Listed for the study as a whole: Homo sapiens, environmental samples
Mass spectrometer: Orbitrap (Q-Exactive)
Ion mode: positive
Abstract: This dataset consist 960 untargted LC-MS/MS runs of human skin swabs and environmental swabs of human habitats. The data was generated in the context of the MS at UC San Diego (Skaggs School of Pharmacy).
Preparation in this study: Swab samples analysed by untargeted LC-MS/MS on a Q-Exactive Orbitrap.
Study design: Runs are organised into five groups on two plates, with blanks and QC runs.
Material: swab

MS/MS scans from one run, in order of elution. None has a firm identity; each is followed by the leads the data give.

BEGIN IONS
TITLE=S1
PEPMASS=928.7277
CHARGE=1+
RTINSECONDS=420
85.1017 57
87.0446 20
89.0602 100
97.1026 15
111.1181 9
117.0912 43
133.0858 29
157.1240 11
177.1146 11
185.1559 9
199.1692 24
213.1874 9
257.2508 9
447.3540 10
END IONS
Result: Fragments with one fitting formula: 117.0912 C6H13O2+, 89.0602 C4H9O2+, 87.0446 C4H7O2+, 85.1017 C6H13+. Often a marker: 89.0602 (polyethylene glycol unit); isomers are possible.

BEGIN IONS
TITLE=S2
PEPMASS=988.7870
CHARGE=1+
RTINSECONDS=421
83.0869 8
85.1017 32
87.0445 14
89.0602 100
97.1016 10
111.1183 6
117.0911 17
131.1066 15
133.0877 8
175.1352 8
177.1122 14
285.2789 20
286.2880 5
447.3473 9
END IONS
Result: Fragments with one fitting formula: 131.1066 C7H15O2+, 117.0911 C6H13O2+, 97.1016 C7H13+, 89.0602 C4H9O2+, 87.0445 C4H7O2+, 85.1017 C6H13+. Often a marker: 89.0602 (polyethylene glycol unit); isomers are possible.

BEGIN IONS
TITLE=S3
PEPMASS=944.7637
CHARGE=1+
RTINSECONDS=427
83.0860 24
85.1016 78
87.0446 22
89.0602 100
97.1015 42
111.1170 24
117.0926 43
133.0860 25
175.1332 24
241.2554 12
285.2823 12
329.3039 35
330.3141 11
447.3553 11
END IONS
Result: Fragments with one fitting formula: 111.1170 C8H15+, 97.1015 C7H13+, 89.0602 C4H9O2+, 87.0446 C4H7O2+, 85.1016 C6H13+, 83.0860 C6H11+. Often a marker: 89.0602 (polyethylene glycol unit); isomers are possible.

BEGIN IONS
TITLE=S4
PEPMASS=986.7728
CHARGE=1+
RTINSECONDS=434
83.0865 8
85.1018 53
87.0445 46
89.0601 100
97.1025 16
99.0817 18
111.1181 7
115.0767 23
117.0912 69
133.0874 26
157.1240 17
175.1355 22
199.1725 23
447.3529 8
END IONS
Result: Fragments with one fitting formula: 117.0912 C6H13O2+, 89.0601 C4H9O2+, 87.0445 C4H7O2+, 85.1018 C6H13+. Often a marker: 89.0601 (polyethylene glycol unit); isomers are possible.

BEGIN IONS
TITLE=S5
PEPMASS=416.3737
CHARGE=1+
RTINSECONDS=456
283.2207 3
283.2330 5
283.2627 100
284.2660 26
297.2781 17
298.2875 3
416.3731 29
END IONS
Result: Tentative composition C24H50NO4+.
Peak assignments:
- 416.3731: precursor
- 297.2781: C19H37O2+
- 283.2627: C18H35O2+

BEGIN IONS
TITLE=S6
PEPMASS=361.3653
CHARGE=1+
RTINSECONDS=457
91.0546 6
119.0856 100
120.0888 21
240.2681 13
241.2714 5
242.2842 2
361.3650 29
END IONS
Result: Tentative composition C25H46N+. Likely class: Benzene and substituted derivatives. The selected precursor is its M+1 isotope peak.

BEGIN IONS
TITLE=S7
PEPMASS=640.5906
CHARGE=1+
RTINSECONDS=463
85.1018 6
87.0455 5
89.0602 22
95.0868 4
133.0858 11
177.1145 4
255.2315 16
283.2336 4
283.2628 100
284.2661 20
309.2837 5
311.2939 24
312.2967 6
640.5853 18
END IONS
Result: Tentative composition C39H78NO5+.
Peak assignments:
- 640.5853: precursor
- 311.2939: C20H39O2+
- 283.2628: C18H35O2+
- 255.2315: C16H31O2+
- 85.1018: C6H13+

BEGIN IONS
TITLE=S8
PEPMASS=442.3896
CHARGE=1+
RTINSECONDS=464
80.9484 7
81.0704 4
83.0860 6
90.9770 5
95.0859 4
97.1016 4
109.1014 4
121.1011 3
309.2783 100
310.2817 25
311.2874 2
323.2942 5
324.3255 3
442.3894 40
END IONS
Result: Formula candidates: C26H52NO4+ (68% of fragment height). Assuming C26H52NO4+: peaks explained: 323.2942 C21H39O2+, 309.2783 C20H37O2+, 95.0859 C7H11+, 83.0860 C6H11+, 81.0704 C6H9+.
